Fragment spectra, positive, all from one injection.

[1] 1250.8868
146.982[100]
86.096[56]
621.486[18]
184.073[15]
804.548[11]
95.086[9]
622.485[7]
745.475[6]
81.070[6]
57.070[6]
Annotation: Fragments with one fitting formula: 95.086 C7H11+, 86.096 C5H12N+, 81.070 C6H9+, 57.070 C4H9+. No formula scored well. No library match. Retention 5.6 min.

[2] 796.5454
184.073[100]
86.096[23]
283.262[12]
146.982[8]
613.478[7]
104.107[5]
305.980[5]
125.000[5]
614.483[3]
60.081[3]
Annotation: Ion C44H79NO9P+, likely [M+H]+ of C44H78NO9P; structure open. Likely class: Glycerophospholipids. (p = 0.78). Retention 5.6 min.
Peak formulas, by exact mass: 283.262 = C18H35O2+ | 184.073 = C5H15NO4P+ | 125.000 = C2H6O4P+ | 104.107 = C5H14NO+ | 86.096 = C5H12N+

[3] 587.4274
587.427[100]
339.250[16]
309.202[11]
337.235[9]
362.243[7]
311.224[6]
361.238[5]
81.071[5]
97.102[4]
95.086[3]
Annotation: Tentative composition C34H60NaO6+. (p = 0.53). Retention 5.8 min.
Peak formulas, by exact mass: 587.427 = precursor | 361.238 = C22H33O4+ | 339.250 = C18H36NaO4+ | 311.224 = C18H31O4+ | 309.202 = C16H30NaO4+ | 97.102 = C7H13+ | 95.086 = C7H11+ | 81.071 = C6H9+

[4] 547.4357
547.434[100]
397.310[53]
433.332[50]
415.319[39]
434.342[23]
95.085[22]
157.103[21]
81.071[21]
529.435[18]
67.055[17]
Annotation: Tentative composition C34H59O5+. (p = 0.60). Retention 5.8 min.
Peak formulas, by exact mass: 547.434 = precursor | 433.332 = C27H45O4+ | 415.319 = C27H43O3+ | 95.085 = C7H11+ | 81.071 = C6H9+ | 67.055 = C5H7+

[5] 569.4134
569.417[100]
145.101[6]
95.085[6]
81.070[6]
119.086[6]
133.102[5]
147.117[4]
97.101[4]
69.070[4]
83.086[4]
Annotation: Tentative composition C34H58NaO5+. This ion alone may not settle the call. (p = 0.59). Retention 5.8 min.
Peak formulas, by exact mass: 569.417 = precursor | 147.117 = C11H15+ | 145.101 = C11H13+ | 133.102 = C10H13+ | 119.086 = C9H11+ | 97.101 = C7H13+ | 95.085 = C7H11+ | 83.086 = C6H11+ | 81.070 = C6H9+ | 69.070 = C5H9+

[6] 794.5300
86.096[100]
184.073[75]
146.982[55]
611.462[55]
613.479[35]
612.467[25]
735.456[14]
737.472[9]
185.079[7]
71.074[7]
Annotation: Precursor loses C3H9N to 735.456. Fragments with one fitting formula: 86.096 C5H12N+. No formula scored well. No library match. Retention 5.9 min.

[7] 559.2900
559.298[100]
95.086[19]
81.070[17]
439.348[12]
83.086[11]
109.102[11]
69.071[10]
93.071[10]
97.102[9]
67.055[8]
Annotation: Fragments with one fitting formula: 109.102 C8H13+, 97.102 C7H13+, 95.086 C7H11+, 93.071 C7H9+, 83.086 C6H11+, 81.070 C6H9+, 69.071 C5H9+, 67.055 C5H7+. No formula scored well. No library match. Retention 5.9 min.

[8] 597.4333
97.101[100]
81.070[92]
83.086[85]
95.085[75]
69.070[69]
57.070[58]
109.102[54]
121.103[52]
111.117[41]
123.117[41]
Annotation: Fragments with one fitting formula: 123.117 C9H15+, 111.117 C8H15+, 109.102 C8H13+, 97.101 C7H13+, 95.085 C7H11+, 83.086 C6H11+, 81.070 C6H9+, 69.070 C5H9+, 57.070 C4H9+. Candidate ion formulas, none certain: C34H61O8+ (90% of fragment height); C32H62NaO8+ (90% of fragment height). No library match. Retention 5.9 min.

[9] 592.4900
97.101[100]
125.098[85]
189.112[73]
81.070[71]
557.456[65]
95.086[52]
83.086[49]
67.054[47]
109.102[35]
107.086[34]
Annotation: Precursor loses H2O + NH3 to 557.456. Fragments with one fitting formula: 109.102 C8H13+, 107.086 C8H11+, 97.101 C7H13+, 95.086 C7H11+, 83.086 C6H11+, 81.070 C6H9+, 67.054 C5H7+. No formula scored well. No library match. Retention 6.0 min.

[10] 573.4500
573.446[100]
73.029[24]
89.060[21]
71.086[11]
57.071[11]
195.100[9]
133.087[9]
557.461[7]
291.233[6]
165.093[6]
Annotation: Fragments with one fitting formula: 89.060 C4H9O2+, 73.029 C3H5O2+, 71.086 C5H11+, 57.071 C4H9+. Possible markers: 89.060 (polyethylene glycol unit). No formula scored well. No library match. Retention 6.0 min.

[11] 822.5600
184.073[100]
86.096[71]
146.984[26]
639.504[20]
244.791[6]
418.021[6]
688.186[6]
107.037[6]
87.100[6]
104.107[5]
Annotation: Fragments with one fitting formula: 104.107 C5H14NO+, 86.096 C5H12N+. No formula scored well. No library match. Retention 6.0 min.

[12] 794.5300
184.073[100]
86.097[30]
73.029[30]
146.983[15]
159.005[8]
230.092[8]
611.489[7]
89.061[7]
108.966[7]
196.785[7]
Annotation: A weak lead: PC 36:6;O, C44H76NO9P, [M+H]+. (p = 0.53). Retention 6.4 min.
Peak formulas, by exact mass: 184.073 = C5H15NO4P+ | 159.005 = C2H8O6P+ | 146.983 = C4H4O4P+ | 86.097 = C5H12N+ | 73.029 = C3H5O2+

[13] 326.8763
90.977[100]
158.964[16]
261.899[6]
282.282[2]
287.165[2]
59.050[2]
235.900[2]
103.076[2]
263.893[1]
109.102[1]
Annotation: Likely salt cluster ion: C2H6O6Cl2Na4K+. (p = 0.97). Retention 6.5 min.

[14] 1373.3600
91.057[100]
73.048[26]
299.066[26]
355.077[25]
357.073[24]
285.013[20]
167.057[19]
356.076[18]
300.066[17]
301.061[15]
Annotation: No formula scored well. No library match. Retention 7.1 min.

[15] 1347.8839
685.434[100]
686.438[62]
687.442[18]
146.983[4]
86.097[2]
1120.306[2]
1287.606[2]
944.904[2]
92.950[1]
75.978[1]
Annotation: Ion formula C84H126NaO8P2+; adduct and structure open. This ion alone may not settle the call. Much of the strong signal is not assigned to this ion. Retention 7.3 min.

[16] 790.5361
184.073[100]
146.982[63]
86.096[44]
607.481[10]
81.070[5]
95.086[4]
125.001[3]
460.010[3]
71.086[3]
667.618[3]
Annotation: Tentative composition C45H77NO8P+. Retention 7.5 min.
Peak formulas, by exact mass: 184.073 = C5H15NO4P+ | 86.096 = C5H12N+ | 81.070 = C6H9+

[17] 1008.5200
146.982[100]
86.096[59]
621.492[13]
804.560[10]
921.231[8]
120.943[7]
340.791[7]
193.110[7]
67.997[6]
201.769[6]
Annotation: Fragments with one fitting formula: 86.096 C5H12N+. Possible markers: 86.096 (leucine or isoleucine immonium). No formula scored well. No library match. Retention 7.5 min.

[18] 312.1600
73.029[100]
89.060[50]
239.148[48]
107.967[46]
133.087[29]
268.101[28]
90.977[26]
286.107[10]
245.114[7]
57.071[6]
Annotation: Fragments with one fitting formula: 89.060 C4H9O2+, 73.029 C3H5O2+, 57.071 C4H9+. Possible markers: 89.060 (polyethylene glycol unit). No formula scored well. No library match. Retention 7.6 min.

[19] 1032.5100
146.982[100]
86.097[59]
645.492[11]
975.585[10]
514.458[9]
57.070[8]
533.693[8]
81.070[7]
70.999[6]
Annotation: Fragments with one fitting formula: 86.097 C5H12N+, 81.070 C6H9+, 57.070 C4H9+. Possible markers: 86.097 (leucine or isoleucine immonium). No formula scored well. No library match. Retention 7.6 min.

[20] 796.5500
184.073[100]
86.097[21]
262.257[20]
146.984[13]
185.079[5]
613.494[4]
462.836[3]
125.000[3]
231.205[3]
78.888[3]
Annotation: Ion C44H79NO9P+, likely [M+H]+ of C44H78NO9P; structure open. Likely class: Glycerophospholipids. (p = 0.76). Retention 7.6 min.
Peak formulas, by exact mass: 184.073 = C5H15NO4P+ | 146.984 = C4H4O4P+ | 86.097 = C5H12N+

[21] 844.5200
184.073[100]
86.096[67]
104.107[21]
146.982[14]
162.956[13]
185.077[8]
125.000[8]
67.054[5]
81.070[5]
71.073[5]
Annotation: Fragments with one fitting formula: 104.107 C5H14NO+, 86.096 C5H12N+, 81.070 C6H9+, 67.054 C5H7+. Possible markers: 104.107 (choline). No formula scored well. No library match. Retention 7.7 min.

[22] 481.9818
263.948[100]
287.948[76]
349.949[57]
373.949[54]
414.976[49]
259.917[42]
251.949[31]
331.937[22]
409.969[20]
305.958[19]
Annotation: Likely inorganic or metal-containing ion. (p = 0.80). Retention 7.8 min.

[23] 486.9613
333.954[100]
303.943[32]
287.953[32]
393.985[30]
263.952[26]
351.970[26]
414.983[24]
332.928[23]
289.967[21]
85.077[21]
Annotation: Likely inorganic or metal-containing ion. (p = 0.80). Retention 7.8 min.

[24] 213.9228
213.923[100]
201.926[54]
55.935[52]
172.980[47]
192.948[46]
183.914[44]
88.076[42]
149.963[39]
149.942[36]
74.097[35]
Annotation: Likely inorganic or metal-containing ion. (p = 0.80). Retention 9.0 min.

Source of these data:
Organism: Homo sapiens
Mass spectrometer: Q Exactive
Preparation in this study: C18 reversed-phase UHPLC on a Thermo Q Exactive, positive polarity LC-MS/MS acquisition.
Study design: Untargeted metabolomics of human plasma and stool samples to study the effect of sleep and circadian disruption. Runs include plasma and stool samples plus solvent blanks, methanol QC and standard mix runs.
Material: blood plasma
Method: C18 RP-UHPLC, positive mode, Q Exactive
Data set: ONR HumanStudy
